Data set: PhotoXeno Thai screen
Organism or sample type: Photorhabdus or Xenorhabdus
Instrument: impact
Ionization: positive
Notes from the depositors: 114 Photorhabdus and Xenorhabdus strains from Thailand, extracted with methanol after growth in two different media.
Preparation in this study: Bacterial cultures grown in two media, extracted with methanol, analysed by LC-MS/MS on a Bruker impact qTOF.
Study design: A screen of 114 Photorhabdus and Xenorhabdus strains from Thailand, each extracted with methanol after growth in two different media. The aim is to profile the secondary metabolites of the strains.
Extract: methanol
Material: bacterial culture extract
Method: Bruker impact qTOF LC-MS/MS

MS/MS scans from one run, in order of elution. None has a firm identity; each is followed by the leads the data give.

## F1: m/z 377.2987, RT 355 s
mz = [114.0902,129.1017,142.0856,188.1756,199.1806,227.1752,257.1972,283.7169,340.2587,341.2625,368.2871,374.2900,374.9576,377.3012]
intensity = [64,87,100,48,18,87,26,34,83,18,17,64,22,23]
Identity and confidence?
Not annotated.

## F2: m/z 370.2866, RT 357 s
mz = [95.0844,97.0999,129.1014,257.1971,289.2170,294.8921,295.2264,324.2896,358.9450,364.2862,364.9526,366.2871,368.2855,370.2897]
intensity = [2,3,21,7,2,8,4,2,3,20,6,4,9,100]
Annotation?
By mass alone: 97.0999 C7H13+.

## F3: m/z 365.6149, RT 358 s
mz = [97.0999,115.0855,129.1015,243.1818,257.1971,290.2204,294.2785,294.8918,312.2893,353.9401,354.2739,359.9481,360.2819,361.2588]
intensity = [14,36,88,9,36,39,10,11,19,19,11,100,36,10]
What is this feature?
By mass alone: 115.0855 C5H11N2O+, 97.0999 C7H13+.

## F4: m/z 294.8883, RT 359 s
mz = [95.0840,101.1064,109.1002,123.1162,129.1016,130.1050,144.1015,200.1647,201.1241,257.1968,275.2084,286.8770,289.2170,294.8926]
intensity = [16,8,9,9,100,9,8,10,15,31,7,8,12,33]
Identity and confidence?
No confident match or formula.

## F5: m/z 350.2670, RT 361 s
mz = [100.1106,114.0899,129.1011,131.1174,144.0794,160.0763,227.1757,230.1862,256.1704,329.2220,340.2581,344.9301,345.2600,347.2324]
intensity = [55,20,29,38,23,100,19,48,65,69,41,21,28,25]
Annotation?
Ion formula probably C21H36NO3+. Much of the strong signal is not assigned to this ion.

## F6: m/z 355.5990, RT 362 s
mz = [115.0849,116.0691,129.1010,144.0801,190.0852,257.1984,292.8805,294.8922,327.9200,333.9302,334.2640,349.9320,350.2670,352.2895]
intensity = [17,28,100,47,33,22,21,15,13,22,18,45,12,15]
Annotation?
By mass alone: 116.0691 C5H10NO2+, 115.0849 C5H11N2O+.

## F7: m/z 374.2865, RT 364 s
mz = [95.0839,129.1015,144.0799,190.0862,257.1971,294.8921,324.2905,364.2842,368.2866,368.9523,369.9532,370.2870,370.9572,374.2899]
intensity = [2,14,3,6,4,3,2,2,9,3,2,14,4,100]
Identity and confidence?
No confident match or formula.

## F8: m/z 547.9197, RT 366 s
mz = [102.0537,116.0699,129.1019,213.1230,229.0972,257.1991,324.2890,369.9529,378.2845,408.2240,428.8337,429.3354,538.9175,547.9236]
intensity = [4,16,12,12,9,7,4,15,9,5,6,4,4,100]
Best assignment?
By mass alone: 116.0699 C5H10NO2+, 102.0537 C4H8NO2+.

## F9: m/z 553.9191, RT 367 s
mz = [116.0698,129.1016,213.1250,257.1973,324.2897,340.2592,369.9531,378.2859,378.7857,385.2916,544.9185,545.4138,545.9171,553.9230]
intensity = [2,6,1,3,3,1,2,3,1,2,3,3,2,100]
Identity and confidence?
By mass alone: 116.0698 C5H10NO2+.

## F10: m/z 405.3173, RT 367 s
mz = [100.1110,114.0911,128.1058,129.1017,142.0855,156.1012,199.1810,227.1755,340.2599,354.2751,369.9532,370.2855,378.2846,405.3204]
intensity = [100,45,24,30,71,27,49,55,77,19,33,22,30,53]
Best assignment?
By mass alone: 100.1110 C6H14N+.

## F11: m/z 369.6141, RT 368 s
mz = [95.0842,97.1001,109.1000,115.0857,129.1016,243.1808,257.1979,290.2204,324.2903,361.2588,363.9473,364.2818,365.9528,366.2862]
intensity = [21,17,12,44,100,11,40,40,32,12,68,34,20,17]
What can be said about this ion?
By mass alone: 115.0857 C5H11N2O+, 97.1001 C7H13+.

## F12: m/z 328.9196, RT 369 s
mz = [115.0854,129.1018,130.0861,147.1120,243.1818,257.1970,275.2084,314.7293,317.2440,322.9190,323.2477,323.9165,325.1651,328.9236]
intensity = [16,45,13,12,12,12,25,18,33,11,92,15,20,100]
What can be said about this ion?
By mass alone: 115.0854 C5H11N2O+.

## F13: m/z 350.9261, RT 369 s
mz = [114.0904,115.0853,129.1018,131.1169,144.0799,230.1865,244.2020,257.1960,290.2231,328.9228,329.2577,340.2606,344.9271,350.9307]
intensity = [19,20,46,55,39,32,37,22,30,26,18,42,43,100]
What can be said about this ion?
By mass alone: 115.0853 C5H11N2O+.

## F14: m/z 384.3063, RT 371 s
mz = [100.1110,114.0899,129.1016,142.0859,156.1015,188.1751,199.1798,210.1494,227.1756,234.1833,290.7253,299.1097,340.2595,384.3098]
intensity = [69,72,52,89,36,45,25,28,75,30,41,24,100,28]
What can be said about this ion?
Formula candidates: C22H42NO4+ (60% of fragment height). By mass alone: 100.1110 C6H14N+.

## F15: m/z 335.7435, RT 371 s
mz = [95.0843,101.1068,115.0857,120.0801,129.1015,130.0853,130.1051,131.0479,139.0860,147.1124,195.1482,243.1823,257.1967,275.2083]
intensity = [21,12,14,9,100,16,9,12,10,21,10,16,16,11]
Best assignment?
By mass alone: 115.0857 C5H11N2O+, 101.1068 C5H13N2+.

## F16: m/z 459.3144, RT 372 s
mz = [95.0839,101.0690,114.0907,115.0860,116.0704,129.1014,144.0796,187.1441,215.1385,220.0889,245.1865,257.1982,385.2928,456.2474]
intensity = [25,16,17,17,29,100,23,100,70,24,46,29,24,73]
ann = ["C7H11+","C4H9N2O+","C6H12NO+","C5H11N2O+","C5H10NO2+","","C10H10N+","C9H19N2O2+","C10H19N2O3+","","","C12H25N4O2+","",""]
Annotation?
Likely formula C22H42N4O6 ([M+H]+, ion C22H43N4O6+). A better scan would help confirm this. Confidence 0.88.

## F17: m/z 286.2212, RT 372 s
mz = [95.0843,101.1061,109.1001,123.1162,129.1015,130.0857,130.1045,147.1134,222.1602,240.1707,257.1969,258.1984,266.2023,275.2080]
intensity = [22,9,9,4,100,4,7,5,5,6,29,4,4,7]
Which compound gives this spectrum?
Formula candidates: C13H28N5O2+ (84% of fragment height). By mass alone: 101.1061 C5H13N2+.

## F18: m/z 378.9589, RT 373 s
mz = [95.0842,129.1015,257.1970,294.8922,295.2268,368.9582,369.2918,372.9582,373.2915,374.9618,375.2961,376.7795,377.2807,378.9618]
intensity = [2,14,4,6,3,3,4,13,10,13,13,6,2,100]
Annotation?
Unknown.

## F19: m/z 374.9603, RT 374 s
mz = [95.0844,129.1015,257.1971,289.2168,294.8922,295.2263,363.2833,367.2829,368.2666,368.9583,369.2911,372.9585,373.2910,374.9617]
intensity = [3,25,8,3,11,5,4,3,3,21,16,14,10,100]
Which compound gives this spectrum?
Unassigned.

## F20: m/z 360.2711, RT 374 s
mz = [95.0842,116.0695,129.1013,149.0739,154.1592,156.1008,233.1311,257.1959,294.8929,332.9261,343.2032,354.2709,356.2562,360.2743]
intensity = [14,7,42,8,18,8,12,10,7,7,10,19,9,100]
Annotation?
By mass alone: 154.1592 C10H20N+, 116.0695 C5H10NO2+.

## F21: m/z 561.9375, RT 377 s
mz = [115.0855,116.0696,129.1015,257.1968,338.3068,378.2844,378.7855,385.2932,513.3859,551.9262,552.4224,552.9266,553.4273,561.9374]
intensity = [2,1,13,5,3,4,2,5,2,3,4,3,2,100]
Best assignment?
By mass alone: 116.0696 C5H10NO2+, 115.0855 C5H11N2O+.

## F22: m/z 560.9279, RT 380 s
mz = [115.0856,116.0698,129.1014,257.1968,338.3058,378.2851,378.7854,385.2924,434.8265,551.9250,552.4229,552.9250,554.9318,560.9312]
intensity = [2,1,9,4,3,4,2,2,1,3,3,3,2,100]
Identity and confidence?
By mass alone: 116.0698 C5H10NO2+, 115.0856 C5H11N2O+.

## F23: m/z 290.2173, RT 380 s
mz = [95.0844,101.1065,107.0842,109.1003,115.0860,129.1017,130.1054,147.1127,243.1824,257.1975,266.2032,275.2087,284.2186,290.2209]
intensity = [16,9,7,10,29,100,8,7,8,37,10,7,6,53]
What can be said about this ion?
Formula candidates: C17H28N3O+ (74% of fragment height). By mass alone: 115.0860 C5H11N2O+, 101.1065 C5H13N2+.

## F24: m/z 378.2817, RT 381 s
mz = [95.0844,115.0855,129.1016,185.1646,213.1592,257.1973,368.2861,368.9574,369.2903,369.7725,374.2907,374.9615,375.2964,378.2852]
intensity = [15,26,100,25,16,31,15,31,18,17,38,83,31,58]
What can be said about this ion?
By mass alone: 115.0855 C5H11N2O+.

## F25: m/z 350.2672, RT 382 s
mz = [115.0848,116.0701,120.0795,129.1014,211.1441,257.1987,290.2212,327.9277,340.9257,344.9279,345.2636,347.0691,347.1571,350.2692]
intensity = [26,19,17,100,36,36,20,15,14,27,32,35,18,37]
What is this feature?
Composition C21H36NO3+; not identified further. A better scan would help confirm this. Much of the strong signal is not assigned to this ion.

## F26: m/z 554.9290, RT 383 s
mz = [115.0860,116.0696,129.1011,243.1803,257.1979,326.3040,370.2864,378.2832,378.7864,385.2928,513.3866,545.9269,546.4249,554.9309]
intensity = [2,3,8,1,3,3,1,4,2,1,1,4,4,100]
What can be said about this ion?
By mass alone: 116.0696 C5H10NO2+, 115.0860 C5H11N2O+.

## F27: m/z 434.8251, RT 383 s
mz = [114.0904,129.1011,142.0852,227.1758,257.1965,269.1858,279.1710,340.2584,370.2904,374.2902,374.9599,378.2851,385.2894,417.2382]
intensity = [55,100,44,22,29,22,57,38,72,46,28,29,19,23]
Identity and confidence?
No confident match or formula.

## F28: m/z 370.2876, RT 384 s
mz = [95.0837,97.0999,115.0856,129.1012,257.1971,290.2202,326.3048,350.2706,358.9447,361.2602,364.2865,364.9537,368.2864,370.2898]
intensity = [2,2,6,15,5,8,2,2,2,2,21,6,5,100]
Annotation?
By mass alone: 115.0856 C5H11N2O+, 97.0999 C7H13+.

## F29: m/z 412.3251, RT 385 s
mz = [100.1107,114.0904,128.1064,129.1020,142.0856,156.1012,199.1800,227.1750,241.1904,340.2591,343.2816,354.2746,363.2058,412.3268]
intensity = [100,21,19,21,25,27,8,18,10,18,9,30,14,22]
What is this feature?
By mass alone: 100.1107 C6H14N+.
